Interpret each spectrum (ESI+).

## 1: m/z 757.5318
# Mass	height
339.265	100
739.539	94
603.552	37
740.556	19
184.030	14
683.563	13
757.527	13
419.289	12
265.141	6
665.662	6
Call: Best ion formula, uncertain: C42H78O9P+. RT 25.6 min.
Peak assignments: 757.527 = C42H78O9P+ precursor; 603.552 = C36H75O6+; 419.289 = C22H44O5P+; 265.141 = C15H21O4+

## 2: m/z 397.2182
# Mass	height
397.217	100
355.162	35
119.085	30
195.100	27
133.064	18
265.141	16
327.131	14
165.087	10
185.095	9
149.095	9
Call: Low-mass fragments fit 119.085 C9H11+. RT 9.7 min.

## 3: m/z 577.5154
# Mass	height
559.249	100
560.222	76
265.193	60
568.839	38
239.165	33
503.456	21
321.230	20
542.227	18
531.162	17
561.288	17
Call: Best ion formula, uncertain: C37H69O4+. This scan alone may not settle the call. RT 8.9 min.

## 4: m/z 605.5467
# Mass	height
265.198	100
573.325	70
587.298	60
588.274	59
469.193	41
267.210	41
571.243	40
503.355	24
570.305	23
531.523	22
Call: Composition C39H73O4+; not identified further. This scan alone may not settle the call. RT 9.4 min.

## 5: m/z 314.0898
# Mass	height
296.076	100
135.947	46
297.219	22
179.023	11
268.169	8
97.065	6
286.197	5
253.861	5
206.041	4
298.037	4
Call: Composition C11H16N5O4S+; not identified further. This scan alone may not settle the call. RT 3.8 min.

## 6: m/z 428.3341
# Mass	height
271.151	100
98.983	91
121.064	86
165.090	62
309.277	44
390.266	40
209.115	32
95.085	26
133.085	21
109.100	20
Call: Ion C24H46NO5+, likely [M+NH4]+ of C24H42O5; structure open. (p = 0.81). RT 17.6 min.
Peak assignments: 309.277 = C20H37O2+; 271.151 = C14H23O5+; 209.115 = C12H17O3+; 165.090 = C10H13O2+; 121.064 = C8H9O+; 109.100 = C8H13+; 95.085 = C7H11+

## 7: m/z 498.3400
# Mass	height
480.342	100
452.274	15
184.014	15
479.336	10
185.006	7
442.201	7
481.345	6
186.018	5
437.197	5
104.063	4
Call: Best ion formula, uncertain: C27H48NO7+. This scan alone may not settle the call. Much of the strong signal is not assigned to this ion. RT 18.2 min.

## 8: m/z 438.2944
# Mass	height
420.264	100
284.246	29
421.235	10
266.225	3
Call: Composition C21H45NO6P+; not identified further. This scan alone may not settle the call. RT 20.9 min.

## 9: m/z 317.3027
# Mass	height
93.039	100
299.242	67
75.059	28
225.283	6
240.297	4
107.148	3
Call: Best ion formula, uncertain: C19H41O3+. RT 24.9 min.

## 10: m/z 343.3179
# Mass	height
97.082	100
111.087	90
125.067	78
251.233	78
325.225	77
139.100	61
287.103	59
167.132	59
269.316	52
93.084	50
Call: Best ion formula, uncertain: C21H43O3+. Much of the strong signal is not assigned to this ion. RT 25.1 min.

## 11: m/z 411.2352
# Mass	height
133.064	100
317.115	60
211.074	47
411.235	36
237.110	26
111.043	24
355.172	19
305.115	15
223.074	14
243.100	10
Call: Losses from the precursor: C4H8 to 355.172. Formula candidates: C23H31N4O3+ 0.10. RT 9.4 min.

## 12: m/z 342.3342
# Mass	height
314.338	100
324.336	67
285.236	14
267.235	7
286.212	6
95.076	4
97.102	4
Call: Best ion formula, uncertain: C21H44NO2+. This scan alone may not settle the call. (p = 0.70). RT 26.9 min.
Peak assignments: 314.338 = C20H44NO+ (CO lost)

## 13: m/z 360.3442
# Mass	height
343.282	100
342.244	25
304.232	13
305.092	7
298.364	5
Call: Best ion formula, uncertain: C21H46NO3+. Much of the strong signal is not assigned to this ion. RT 25.1 min.

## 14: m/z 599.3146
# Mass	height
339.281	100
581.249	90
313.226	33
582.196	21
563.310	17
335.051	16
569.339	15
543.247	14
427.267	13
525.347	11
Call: Best ion formula, uncertain: C27H52O12P+. RT 12.3 min.

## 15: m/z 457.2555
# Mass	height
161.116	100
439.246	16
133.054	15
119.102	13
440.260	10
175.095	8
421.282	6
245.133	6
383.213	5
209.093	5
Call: Best ion formula, uncertain: C27H37O6+. (p = 0.62). RT 13.2 min.
Peak assignments: 439.246 = C27H35O5+ (H2O lost); 209.093 = C15H13O+; 175.095 = C8H15O4+; 161.116 = C8H17O3+

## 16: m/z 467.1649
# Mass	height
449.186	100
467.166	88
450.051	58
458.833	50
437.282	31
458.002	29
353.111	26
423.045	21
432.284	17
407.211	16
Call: Best ion formula, uncertain: C24H28NaO8+. This scan alone may not settle the call. Much of the strong signal is not assigned to this ion. RT 7.5 min.

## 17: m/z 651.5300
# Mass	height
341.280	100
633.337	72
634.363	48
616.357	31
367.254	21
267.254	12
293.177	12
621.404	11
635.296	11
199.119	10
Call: Best ion formula, uncertain: C43H71O4+. RT 11.0 min.

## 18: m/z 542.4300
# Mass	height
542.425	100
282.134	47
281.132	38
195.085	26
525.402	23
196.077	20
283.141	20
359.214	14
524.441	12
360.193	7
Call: Losses from the precursor: NH3 to 525.402. RT 20.3 min.

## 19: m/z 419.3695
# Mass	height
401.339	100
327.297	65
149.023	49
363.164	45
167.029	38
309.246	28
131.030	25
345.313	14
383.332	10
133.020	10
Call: Composition C24H51O5+; not identified further. This scan alone may not settle the call. Much of the strong signal is not assigned to this ion. RT 27.1 min.

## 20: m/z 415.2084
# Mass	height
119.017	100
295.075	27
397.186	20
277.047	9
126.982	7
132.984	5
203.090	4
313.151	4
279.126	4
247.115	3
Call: Best ion formula, uncertain: C24H31O6+. This scan alone may not settle the call. Much of the strong signal is not assigned to this ion. RT 9.7 min.

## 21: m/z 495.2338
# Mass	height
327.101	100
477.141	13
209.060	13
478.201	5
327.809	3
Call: Composition C29H35O7+; not identified further. This scan alone may not settle the call. Much of the strong signal is not assigned to this ion. RT 9.2 min.

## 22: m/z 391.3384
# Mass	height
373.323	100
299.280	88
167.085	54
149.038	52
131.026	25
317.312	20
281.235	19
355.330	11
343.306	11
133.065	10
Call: Composition C22H47O5+; not identified further. This scan alone may not settle the call. RT 23.4 min.

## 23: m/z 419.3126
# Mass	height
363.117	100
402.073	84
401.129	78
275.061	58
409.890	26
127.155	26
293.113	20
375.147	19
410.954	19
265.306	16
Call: Best ion formula, uncertain: C26H43O4+. Much of the strong signal is not assigned to this ion. RT 2.8 min.

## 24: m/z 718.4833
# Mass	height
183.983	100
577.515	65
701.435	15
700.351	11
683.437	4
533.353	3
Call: Formula candidates: C41H68NO9+ 0.15. RT 13.4 min.

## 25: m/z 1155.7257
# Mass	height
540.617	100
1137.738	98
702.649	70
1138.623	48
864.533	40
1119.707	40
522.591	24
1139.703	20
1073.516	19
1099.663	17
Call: Losses from the precursor: 2 H2O to 1119.707, C4H8 to 1099.663. RT 24.2 min.

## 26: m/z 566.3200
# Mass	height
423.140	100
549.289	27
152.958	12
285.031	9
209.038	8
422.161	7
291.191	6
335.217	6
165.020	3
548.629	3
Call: Formula candidates: C28H50NNaO7P+ 0.21. RT 18.0 min.

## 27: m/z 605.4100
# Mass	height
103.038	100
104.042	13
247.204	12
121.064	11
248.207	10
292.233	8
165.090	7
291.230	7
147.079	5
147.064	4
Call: Low-mass fragments fit 103.038 C4H7O3+. Formula candidates: C34H57N2O7+ 0.18. RT 16.3 min.

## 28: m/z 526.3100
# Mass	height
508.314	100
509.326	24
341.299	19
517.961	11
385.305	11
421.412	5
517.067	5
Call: Best ion formula, uncertain: C24H49NO9P+. Much of the strong signal is not assigned to this ion. RT 1.1 min.

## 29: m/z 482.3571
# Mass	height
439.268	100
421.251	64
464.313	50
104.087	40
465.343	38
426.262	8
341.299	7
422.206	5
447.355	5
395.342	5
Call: Best ion formula, uncertain: C24H53NO6P+. This scan alone may not settle the call. Much of the strong signal is not assigned to this ion. RT 20.5 min.

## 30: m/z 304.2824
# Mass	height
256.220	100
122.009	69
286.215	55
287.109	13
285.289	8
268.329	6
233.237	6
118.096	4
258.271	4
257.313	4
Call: Best ion formula, uncertain: C17H38NO3+. This scan alone may not settle the call. Much of the strong signal is not assigned to this ion. RT 26.9 min.

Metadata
Species: Homo sapiens
MS platform: LTQ Orbitrap Velos
Preparation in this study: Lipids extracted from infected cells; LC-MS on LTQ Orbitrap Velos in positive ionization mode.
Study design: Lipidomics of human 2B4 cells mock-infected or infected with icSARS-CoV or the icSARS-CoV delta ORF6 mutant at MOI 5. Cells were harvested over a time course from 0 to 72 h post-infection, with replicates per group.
Time: 72 h post-infection
Dose: MOI 5
Treatment: mock infection
Material: cells
Method: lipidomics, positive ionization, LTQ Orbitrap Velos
Strain: 2B4
Project: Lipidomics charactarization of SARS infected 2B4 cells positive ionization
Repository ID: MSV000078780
